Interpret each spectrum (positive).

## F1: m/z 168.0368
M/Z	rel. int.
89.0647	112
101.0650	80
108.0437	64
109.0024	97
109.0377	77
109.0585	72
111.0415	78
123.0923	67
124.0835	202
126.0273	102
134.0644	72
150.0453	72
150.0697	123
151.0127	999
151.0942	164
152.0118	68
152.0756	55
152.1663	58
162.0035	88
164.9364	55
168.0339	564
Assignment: Losses from the precursor: C2H2O to 126.0273. Formula candidates: C4H7N3NaO3+ (37% of fragment height). It comes off at 373 s.

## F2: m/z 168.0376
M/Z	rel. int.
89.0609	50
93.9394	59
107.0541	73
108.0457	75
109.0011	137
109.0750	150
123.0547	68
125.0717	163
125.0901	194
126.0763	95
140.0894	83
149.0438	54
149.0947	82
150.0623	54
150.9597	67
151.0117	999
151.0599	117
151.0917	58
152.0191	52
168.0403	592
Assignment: Losses from the precursor: NH3 to 151.0117. It comes off at 371 s.

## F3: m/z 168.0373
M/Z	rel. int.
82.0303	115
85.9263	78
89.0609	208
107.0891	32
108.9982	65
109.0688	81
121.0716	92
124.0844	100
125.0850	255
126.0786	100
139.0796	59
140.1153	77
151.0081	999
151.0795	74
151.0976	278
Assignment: Unknown. It comes off at 381 s.

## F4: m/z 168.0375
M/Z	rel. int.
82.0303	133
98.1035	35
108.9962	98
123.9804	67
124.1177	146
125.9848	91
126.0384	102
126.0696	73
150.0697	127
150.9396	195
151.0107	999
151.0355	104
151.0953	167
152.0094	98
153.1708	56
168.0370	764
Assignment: Losses from the precursor: NH3 to 151.0107. Formula candidates: C4H7N3NaO3+ (37% of fragment height). It comes off at 384 s.

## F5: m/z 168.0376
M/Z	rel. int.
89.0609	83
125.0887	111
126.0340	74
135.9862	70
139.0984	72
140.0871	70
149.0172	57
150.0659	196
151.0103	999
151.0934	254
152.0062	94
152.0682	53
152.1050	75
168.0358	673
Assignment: Losses from the precursor: NH3 to 151.0103. Formula candidates: C4H7N3NaO3+ (34% of fragment height). It comes off at 377 s.

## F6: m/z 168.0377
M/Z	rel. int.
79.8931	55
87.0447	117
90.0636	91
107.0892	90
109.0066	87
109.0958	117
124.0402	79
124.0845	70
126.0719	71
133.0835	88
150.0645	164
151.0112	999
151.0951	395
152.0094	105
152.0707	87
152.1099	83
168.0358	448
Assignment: Losses from the precursor: NH3 to 151.0112. It comes off at 378 s.

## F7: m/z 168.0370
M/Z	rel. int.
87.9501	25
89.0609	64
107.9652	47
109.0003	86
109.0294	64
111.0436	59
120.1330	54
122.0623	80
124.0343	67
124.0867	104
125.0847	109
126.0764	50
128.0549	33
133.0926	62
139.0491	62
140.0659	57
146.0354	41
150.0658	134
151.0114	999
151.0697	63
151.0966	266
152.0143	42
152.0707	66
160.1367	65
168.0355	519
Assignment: Losses from the precursor: NH3 to 151.0114. It comes off at 369 s.

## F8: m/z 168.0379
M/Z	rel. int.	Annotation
82.0267	51
106.0630	36
108.9999	185	C2H2N2NaO2+
109.0667	54
110.0800	62
124.0888	51
124.8539	72
125.0628	53
125.0880	152
126.0673	46
126.0919	76
128.0210	38
133.0421	30
140.0964	66
149.0947	47
150.0671	74
151.0124	999	C4H4N2NaO3+
151.0928	109
152.0134	112
152.0755	59
168.0361	374	precursor
Assignment: Ion formula probably C4H7N3NaO3+. It comes off at 383 s.
Candidates for C4H7N3O3 [M+Na]+, with the chance of each: N-(carbamoylcarbamoyl)acetamide, CC(=O)NC(=O)NC(N)=O 0.50 | other 0.50

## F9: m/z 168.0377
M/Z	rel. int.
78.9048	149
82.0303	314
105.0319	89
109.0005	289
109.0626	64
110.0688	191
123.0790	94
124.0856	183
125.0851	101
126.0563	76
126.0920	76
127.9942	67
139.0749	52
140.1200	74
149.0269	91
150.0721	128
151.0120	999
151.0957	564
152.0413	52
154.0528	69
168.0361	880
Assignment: Losses from the precursor: NH3 to 151.0120. It comes off at 384 s.

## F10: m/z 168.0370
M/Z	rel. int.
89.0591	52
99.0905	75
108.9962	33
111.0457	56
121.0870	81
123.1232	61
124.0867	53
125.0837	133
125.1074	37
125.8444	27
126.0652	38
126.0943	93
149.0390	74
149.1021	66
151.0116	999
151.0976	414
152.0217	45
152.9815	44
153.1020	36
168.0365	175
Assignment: By mass alone: 89.0591 C4H9O2+. It comes off at 386 s.

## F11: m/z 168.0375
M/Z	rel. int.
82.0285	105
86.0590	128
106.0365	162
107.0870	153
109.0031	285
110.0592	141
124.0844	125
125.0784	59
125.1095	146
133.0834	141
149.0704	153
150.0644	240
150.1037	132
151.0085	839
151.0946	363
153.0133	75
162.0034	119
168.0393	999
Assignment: Unassigned. It comes off at 377 s.

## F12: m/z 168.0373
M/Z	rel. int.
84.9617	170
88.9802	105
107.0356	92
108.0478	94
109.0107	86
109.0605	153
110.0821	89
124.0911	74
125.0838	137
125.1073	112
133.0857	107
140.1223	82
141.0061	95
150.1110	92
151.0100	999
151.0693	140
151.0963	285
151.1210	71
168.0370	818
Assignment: Losses from the precursor: NH3 to 151.0100. It comes off at 382 s.

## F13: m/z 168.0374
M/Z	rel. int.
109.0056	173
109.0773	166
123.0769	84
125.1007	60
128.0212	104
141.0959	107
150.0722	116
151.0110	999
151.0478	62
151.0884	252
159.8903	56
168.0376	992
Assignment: Losses from the precursor: NH3 to 151.0110. It comes off at 380 s.

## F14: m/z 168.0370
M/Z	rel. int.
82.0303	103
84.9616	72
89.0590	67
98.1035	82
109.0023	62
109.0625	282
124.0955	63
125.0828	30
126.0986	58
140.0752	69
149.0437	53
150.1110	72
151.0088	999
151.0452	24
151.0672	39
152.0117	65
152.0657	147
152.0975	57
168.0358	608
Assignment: By mass alone: 89.0590 C4H9O2+. It comes off at 374 s.

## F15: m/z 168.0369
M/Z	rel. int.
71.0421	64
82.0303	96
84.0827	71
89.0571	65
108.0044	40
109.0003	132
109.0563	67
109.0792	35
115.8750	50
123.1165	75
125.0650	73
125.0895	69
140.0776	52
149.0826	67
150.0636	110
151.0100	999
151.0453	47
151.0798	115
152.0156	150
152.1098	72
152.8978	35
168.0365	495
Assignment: Losses from the precursor: NH3 to 151.0100. Formula candidates: C4H7N3NaO3+ (35% of fragment height). It comes off at 375 s.

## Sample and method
MS platform: Maxis II q-TOF
Run type: blank
Data set: Various plant parts
